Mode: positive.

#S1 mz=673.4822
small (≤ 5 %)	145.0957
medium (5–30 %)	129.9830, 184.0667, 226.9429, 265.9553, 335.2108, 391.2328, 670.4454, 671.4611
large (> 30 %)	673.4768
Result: Low-mass fragments fit 145.0957 C6H13N2O2+. Formula: undetermined. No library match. RT 9.9 min.

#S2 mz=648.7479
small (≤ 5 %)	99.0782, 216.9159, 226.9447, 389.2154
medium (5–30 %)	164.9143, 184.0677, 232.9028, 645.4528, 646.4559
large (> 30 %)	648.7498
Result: Reads as inorganic or metal-containing ion. This scan alone may not settle the call. RT 10.0 min.

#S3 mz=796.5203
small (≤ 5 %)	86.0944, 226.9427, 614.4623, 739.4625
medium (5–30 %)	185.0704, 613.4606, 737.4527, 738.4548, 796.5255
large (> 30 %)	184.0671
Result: Best ion formula, uncertain: C45H76NNaO7P+. This ion alone may not settle the call. Much of the strong signal is not assigned to this ion. RT 9.8 min.

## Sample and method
Species: Mus musculus
MS platform: impact
Study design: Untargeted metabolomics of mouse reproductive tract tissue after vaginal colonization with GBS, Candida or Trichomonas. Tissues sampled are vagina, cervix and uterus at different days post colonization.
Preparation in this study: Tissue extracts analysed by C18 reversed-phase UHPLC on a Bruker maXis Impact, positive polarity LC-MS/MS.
Material: uterus
Method: C18 RP-UHPLC positive maXis Impact
Repository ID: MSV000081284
